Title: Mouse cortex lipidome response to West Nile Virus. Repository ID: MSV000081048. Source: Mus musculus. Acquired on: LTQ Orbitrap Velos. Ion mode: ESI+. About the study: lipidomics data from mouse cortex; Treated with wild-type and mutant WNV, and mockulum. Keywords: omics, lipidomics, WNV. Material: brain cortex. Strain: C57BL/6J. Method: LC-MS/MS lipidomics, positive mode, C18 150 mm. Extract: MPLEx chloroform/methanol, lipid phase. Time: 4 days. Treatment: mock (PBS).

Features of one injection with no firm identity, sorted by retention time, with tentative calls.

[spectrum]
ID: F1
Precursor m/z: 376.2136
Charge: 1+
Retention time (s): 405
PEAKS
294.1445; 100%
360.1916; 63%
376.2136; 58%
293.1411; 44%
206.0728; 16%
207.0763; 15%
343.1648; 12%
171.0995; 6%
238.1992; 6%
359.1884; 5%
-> Tentative composition C21H31ClN3O+. This scan alone may not settle the call. Much of the strong signal is not assigned to this ion.

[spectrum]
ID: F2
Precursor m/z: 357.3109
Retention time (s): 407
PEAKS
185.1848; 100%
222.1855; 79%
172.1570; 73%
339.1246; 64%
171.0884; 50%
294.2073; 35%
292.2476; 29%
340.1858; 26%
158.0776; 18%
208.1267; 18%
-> Tentative composition C20H41N2O3+. This scan alone may not settle the call. Much of the strong signal is not assigned to this ion.

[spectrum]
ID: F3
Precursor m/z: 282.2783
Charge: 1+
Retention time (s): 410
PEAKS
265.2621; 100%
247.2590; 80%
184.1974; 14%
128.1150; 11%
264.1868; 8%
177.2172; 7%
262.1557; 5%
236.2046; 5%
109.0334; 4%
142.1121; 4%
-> Tentative composition C18H36NO+. Much of the strong signal is not assigned to this ion.

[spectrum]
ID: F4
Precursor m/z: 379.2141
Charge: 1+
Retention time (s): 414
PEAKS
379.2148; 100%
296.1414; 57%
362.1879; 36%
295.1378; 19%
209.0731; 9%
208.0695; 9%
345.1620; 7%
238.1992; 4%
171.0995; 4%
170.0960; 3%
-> Losses from the precursor: NH3 to 362.1879. By mass alone: 170.0960 C12H12N+. Tentative formulas, best first: C19H31N4O2S+ (71% of fragment height). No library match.

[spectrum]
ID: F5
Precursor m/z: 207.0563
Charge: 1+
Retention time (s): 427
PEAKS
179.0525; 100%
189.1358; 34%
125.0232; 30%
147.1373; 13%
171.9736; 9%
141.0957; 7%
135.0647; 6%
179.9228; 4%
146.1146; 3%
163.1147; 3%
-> Composition C12H12ClO+; not identified further. This scan alone may not settle the call. Much of the strong signal is not assigned to this ion.

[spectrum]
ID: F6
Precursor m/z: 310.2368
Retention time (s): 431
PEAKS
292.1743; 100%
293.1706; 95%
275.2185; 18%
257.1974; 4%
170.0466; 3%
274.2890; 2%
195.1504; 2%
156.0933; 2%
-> Tentative composition C18H32NO3+. This ion alone may not settle the call. Much of the strong signal is not assigned to this ion.

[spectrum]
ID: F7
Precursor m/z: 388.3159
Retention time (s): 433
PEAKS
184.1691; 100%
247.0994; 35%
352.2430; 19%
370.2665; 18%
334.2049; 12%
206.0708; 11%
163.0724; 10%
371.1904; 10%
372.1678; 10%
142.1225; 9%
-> By mass alone: 142.1225 C8H16NO+. No formula scored well. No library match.

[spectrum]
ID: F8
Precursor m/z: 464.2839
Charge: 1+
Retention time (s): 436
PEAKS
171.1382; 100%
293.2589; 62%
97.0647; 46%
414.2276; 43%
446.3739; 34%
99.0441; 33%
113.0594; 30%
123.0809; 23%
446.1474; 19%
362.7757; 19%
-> By mass alone: 171.1382 C10H19O2+, 123.0809 C8H11O+, 113.0594 C6H9O2+, 99.0441 C5H7O2+, 97.0647 C6H9O+. No formula scored well. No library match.

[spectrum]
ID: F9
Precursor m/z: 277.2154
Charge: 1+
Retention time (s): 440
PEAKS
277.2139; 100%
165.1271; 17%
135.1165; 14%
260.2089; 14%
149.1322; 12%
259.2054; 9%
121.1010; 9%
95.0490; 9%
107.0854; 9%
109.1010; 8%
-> Losses from the precursor: H2O to 259.2054. By mass alone: 165.1271 C11H17O+, 149.1322 C11H17+, 135.1165 C10H15+, 121.1010 C9H13+, 109.1010 C8H13+, 107.0854 C8H11+, 95.0490 C6H7O+. No formula scored well. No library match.

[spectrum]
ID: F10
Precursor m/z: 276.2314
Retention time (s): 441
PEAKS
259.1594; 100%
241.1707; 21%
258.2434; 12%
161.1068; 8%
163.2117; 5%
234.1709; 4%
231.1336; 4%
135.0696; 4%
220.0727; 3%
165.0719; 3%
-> Composition C18H30NO+; not identified further. This scan alone may not settle the call. Much of the strong signal is not assigned to this ion.

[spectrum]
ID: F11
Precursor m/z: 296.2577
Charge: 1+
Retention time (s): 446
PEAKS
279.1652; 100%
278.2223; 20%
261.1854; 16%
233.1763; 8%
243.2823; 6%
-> Composition C18H34NO2+; not identified further. This scan alone may not settle the call. Much of the strong signal is not assigned to this ion.

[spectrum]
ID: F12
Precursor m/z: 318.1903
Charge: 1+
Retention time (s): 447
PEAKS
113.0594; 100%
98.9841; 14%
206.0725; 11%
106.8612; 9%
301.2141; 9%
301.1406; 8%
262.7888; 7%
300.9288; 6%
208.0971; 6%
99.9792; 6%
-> Tentative composition C15H28NO6+. This scan alone may not settle the call.
Peak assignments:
- 113.0594 C6H9O2+

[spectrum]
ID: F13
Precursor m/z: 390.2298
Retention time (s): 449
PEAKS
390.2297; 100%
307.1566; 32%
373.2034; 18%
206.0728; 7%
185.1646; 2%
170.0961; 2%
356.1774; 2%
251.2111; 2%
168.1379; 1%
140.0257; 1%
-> Losses from the precursor: NH3 to 373.2034. By mass alone: 170.0961 C12H12N+. Tentative formulas, best first: C22H33ClN3O+ (94% of fragment height). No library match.

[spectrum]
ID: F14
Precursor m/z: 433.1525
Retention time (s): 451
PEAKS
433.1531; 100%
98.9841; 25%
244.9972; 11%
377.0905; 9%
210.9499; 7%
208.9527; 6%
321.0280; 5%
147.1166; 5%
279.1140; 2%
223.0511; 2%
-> Losses from the precursor: C4H8 to 377.0905. By mass alone: 147.1166 C11H15+. No formula scored well. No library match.

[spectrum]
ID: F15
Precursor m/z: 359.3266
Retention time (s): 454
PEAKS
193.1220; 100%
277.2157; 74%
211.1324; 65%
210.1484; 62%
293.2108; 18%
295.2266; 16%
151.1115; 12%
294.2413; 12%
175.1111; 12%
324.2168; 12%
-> By mass alone: 151.1115 C10H15O+. No formula scored well. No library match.

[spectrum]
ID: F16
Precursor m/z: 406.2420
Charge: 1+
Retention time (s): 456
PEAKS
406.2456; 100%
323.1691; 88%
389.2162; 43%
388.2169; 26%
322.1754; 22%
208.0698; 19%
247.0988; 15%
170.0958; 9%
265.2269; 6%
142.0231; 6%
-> Losses from the precursor: NH3 to 389.2162. By mass alone: 170.0958 C12H12N+. No formula scored well. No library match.

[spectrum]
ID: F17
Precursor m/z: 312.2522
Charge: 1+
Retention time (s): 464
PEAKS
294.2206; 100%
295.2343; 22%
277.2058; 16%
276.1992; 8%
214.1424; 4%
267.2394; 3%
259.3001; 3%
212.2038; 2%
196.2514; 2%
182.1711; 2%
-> Composition C18H34NO3+; not identified further. This scan alone may not settle the call.

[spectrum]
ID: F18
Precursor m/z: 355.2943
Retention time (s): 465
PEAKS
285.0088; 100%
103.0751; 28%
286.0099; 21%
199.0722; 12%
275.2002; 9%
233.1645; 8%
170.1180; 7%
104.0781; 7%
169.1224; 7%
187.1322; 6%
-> Likely siloxane background ion.

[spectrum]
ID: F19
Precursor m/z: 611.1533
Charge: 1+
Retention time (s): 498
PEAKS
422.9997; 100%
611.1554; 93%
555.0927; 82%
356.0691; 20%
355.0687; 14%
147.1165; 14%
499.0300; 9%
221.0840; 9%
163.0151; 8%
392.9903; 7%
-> Losses from the precursor: C4H8 to 555.0927. By mass alone: 147.1165 C11H15+. No formula scored well. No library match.

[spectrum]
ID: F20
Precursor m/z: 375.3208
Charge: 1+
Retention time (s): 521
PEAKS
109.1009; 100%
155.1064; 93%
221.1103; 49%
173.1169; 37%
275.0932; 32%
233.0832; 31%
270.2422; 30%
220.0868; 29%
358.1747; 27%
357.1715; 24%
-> By mass alone: 173.1169 C9H17O3+, 155.1064 C9H15O2+, 109.1009 C8H13+. No formula scored well. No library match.

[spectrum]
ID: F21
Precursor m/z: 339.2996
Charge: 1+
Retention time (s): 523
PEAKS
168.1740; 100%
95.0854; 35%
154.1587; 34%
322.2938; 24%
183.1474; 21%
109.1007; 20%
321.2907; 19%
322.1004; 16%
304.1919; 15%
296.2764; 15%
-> Tentative composition C20H39N2O2+.
Structure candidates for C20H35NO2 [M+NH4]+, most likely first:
- 0.26 rosiptor, C=C1CCC2C(CN)C(C3(C)CCC(O)CC3CO)CCC12C
- 0.05 N-hydroxyicosa-8,11,14-trienamide, CCCCCC=CCC=CCC=CCCCCCCC(=O)NO
- 0.69 none of these
Peak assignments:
- 95.0854 C7H11+
- 109.1007 C8H13+
- 154.1587 C10H20N+
- 168.1740 C11H22N+
- 321.2907 C20H37N2O+ (loss of H2O)

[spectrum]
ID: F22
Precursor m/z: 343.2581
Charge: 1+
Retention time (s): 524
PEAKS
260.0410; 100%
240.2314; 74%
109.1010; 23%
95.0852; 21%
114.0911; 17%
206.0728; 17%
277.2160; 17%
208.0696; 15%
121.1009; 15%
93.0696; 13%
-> By mass alone: 121.1009 C9H13+, 114.0911 C6H12NO+, 109.1010 C8H13+, 95.0852 C7H11+, 93.0696 C7H9+. No formula scored well. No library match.

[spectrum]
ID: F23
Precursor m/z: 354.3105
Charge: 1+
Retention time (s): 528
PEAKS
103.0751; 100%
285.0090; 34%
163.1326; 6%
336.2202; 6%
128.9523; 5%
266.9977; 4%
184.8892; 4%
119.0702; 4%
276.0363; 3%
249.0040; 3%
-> Likely siloxane background ion. This scan alone may not settle the call.

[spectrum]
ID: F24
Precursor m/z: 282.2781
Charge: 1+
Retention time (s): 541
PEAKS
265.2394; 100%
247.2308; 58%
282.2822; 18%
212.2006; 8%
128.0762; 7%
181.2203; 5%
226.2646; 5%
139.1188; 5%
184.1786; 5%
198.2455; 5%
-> Composition C18H36NO+; not identified further.

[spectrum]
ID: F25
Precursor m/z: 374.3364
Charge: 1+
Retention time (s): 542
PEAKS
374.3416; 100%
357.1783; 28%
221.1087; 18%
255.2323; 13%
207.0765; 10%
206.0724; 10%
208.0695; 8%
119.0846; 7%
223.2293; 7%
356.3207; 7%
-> By mass alone: 119.0846 C9H11+. No formula scored well. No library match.

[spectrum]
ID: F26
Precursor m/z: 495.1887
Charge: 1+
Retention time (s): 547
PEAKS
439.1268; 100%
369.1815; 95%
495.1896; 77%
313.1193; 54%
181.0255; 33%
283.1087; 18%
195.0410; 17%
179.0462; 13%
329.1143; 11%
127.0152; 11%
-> Losses from the precursor: C4H8 to 439.1268. Tentative formulas, best first: C21H37O9P2+ (100% of fragment height). The first would be C21H36O9P2 as [M+H]+. Assuming C21H37O9P2+: main product ions: 439.1268 C17H29O9P2+, 369.1815 C19H30O5P+, 329.1143 C15H22O6P+, 313.1193 C15H22O5P+, 283.1087 C14H20O4P+, 195.0410 C6H12O5P+, 181.0255 C5H10O5P+, 179.0462 C6H12O4P+, 127.0152 C2H8O4P+. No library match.

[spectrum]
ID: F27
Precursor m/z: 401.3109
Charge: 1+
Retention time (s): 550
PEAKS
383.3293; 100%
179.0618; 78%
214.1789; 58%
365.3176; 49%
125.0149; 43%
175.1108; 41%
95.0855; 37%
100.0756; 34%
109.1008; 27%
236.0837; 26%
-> By mass alone: 109.1008 C8H13+, 100.0756 C5H10NO+, 95.0855 C7H11+. No formula scored well. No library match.

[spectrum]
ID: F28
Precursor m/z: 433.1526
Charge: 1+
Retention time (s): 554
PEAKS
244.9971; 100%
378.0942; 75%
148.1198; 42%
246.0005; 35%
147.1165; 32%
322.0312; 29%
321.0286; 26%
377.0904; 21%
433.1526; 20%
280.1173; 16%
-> Losses from the precursor: C4H8 to 377.0904. By mass alone: 147.1165 C11H15+. No formula scored well. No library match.

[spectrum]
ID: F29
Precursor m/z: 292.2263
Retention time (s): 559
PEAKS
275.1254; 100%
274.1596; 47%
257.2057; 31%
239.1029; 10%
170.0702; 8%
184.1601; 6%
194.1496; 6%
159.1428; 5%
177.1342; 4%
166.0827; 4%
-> Composition C18H30NO2+; not identified further. This scan alone may not settle the call. Much of the strong signal is not assigned to this ion.

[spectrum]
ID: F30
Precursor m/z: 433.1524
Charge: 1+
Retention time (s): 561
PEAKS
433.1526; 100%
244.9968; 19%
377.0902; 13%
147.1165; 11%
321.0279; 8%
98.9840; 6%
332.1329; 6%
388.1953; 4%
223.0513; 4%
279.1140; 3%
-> Losses from the precursor: C4H8 to 377.0902. By mass alone: 147.1165 C11H15+. Tentative formulas, best first: C24H27NaO4P+ (92% of fragment height). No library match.
